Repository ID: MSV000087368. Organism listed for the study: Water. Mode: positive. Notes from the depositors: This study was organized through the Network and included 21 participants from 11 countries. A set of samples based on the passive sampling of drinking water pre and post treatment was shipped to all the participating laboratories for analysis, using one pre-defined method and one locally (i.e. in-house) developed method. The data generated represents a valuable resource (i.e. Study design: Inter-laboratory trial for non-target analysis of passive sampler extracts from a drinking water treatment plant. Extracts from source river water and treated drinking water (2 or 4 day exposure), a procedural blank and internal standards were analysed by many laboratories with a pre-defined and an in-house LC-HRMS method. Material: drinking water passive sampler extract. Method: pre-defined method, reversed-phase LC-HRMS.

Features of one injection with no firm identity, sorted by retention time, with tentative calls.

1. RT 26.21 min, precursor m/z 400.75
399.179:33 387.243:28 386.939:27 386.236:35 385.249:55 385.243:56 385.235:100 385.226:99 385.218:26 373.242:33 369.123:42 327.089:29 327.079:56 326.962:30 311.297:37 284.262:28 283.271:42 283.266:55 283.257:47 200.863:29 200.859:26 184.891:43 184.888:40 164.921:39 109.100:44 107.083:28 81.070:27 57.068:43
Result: Small ions: 81.070 C6H9+.

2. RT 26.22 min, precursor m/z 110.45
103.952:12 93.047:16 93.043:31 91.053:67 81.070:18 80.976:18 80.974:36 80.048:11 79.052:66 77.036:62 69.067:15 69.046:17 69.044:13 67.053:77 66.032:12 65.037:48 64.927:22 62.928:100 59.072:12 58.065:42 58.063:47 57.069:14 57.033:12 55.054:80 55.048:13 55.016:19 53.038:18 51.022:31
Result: No confident match or formula.

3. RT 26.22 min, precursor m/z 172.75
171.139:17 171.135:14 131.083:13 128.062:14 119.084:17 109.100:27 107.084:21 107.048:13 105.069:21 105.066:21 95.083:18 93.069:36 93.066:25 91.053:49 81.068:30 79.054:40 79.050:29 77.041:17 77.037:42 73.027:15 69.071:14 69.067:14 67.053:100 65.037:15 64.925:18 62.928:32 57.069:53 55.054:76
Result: No confident match or formula.

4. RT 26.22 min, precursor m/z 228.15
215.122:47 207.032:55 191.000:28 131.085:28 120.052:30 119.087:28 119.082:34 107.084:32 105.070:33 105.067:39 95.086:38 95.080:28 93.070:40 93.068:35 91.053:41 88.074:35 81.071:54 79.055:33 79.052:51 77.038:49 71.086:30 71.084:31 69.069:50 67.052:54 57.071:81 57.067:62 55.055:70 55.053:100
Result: Small ions: 105.070 C8H9+, 95.086 C7H11+, 77.038 C6H5+, 71.086 C5H11+, 69.069 C5H9+, 55.055 C4H7+.

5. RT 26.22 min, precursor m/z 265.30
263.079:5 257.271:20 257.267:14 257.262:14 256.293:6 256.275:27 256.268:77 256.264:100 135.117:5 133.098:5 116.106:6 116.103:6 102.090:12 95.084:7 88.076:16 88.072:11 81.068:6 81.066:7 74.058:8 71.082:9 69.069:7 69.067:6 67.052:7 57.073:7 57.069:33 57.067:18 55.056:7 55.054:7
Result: Small ions: 57.069 C4H9+.

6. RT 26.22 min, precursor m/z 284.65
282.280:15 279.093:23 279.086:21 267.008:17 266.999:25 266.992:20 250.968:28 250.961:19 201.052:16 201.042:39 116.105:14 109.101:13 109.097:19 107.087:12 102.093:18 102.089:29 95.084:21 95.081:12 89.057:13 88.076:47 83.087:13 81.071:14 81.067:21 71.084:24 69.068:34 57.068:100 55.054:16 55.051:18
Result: Not annotated.

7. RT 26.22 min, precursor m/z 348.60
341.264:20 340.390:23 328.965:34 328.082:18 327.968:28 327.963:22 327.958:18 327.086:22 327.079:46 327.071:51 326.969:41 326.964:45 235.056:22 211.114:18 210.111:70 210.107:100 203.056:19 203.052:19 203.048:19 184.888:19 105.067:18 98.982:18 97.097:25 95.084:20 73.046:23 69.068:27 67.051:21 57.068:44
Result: Unknown.

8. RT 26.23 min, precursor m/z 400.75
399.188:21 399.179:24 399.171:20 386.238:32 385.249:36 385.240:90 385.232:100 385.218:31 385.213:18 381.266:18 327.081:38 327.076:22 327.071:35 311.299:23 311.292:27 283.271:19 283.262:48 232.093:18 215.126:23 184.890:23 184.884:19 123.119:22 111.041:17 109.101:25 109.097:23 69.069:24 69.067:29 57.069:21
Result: Small ions: 109.101 C8H13+, 69.069 C5H9+, 57.069 C4H9+.

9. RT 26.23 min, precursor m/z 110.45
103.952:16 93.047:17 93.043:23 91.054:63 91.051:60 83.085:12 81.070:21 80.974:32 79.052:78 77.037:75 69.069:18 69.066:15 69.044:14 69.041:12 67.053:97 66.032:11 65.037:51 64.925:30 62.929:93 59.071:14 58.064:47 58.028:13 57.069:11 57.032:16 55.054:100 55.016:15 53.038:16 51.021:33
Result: Unassigned.

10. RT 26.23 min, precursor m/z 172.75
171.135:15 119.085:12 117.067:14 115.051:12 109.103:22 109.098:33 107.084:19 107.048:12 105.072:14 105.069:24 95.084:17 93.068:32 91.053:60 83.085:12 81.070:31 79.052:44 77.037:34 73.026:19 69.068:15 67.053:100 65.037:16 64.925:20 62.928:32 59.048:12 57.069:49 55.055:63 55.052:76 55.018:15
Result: No annotation.

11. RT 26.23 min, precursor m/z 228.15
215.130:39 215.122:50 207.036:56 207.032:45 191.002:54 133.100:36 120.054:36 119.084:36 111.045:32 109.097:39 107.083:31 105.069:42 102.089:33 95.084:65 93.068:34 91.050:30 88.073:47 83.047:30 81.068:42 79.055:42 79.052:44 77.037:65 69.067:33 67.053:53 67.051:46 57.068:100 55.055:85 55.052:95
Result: Small ions: 55.055 C4H7+.

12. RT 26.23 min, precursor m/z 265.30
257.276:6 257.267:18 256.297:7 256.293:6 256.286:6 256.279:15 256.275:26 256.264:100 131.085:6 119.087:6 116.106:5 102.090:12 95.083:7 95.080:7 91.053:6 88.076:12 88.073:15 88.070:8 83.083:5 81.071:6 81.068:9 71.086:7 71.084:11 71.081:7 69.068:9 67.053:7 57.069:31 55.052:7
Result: Small ions: 57.069 C4H9+.

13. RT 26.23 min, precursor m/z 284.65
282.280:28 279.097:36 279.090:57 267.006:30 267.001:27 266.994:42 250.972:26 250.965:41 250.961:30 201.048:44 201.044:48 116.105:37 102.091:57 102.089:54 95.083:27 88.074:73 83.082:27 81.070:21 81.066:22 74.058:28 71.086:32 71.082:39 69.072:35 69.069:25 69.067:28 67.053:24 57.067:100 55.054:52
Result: Small ions: 81.070 C6H9+, 71.086 C5H11+, 69.069 C5H9+.

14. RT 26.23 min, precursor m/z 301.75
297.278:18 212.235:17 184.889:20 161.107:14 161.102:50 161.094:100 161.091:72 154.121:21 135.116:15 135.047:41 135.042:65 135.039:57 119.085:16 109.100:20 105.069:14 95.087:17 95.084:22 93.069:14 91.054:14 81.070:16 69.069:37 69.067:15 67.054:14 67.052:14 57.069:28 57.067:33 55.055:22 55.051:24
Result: Small ions: 91.054 C7H7+, 81.070 C6H9+, 69.069 C5H9+, 67.054 C5H7+, 57.069 C4H9+, 55.055 C4H7+.

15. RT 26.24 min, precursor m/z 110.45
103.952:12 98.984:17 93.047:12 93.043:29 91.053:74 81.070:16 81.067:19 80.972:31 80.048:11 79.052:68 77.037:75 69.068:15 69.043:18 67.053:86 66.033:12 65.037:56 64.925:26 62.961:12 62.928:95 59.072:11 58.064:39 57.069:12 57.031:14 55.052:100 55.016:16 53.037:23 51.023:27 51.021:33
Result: No confident match or formula.

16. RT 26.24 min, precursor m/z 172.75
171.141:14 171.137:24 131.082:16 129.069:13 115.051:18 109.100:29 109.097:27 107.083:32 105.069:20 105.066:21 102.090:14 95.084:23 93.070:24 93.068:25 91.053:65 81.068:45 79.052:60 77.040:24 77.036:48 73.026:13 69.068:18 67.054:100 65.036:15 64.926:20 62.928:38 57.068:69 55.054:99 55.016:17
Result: Unknown.

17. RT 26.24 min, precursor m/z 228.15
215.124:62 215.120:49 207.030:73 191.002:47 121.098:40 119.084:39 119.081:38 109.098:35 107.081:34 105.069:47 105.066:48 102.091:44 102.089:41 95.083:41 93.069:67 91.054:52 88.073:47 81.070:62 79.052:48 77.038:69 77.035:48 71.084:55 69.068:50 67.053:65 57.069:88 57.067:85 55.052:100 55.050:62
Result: Small ions: 121.098 C4H13N2O2+, 107.081 C3H11N2O2+, 91.054 C7H7+, 81.070 C6H9+, 77.038 C6H5+, 57.069 C4H9+.

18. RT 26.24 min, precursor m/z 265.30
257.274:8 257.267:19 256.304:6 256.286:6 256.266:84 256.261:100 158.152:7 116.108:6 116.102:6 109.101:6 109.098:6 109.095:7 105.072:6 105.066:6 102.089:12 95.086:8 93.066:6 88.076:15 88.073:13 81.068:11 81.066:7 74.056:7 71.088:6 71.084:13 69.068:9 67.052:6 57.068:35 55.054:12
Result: Unknown.

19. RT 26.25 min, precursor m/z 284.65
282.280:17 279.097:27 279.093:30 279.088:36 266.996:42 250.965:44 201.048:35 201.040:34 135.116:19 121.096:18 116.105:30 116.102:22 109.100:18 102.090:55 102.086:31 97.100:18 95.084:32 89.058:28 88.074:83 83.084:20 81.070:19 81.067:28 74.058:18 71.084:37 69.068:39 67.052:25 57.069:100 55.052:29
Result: Small ions: 81.070 C6H9+, 57.069 C4H9+.
